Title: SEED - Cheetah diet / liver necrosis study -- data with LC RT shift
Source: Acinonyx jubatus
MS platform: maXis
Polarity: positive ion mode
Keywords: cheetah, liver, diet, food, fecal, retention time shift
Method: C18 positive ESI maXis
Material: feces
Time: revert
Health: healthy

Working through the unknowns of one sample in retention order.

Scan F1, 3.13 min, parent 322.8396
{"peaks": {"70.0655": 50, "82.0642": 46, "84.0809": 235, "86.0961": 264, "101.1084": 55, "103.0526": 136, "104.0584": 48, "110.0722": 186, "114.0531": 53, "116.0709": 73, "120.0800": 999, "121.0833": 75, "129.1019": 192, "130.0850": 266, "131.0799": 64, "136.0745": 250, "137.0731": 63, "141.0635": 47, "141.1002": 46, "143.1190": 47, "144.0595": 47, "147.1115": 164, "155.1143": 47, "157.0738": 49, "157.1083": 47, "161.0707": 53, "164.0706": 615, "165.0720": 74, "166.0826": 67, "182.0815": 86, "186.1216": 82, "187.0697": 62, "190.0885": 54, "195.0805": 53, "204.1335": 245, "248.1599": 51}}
Low-mass fragments fit 120.0800 C8H10N+, 86.0961 C5H12N+, 84.0809 C5H10N+, 70.0655 C4H8N+. Commonly read as 120.0800 (phenylalanine immonium), 86.0961 (leucine or isoleucine immonium), 84.0809 (lysine or pipecolate immonium), though other structures fit. No formula scored well. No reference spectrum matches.

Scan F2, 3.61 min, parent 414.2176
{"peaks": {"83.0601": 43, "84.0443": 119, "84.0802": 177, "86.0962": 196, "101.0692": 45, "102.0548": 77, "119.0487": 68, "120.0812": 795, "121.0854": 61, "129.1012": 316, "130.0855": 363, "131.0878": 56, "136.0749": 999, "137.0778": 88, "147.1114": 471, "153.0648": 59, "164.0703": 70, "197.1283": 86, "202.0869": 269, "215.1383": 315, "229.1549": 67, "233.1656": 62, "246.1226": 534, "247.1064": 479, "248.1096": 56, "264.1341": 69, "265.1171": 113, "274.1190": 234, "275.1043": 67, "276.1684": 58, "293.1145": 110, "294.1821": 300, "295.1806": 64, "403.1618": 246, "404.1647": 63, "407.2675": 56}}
Low-mass fragments fit 130.0855 C6H12NO2+, 102.0548 C4H8NO2+, 86.0962 C5H12N+, 84.0802 C5H10N+, 84.0443 C4H6NO+. Commonly read as 86.0962 (leucine or isoleucine immonium), 84.0802 (lysine or pipecolate immonium), though other structures fit. No formula scored well. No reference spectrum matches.

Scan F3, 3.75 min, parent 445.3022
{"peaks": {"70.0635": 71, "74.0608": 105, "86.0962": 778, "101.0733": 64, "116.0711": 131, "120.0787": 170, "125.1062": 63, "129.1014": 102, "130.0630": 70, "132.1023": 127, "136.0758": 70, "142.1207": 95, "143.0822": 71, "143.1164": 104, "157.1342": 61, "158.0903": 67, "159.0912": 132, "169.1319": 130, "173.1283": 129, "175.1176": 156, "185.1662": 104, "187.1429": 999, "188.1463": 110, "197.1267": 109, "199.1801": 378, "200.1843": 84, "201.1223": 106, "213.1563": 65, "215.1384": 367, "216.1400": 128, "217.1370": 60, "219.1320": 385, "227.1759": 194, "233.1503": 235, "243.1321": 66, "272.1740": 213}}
Low-mass fragments fit 173.1283 C8H17N2O2+, 159.0912 C10H11N2+, 136.0758 C8H10NO+, 86.0962 C5H12N+. Commonly read as 86.0962 (leucine or isoleucine immonium), though other structures fit. No formula scored well. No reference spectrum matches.
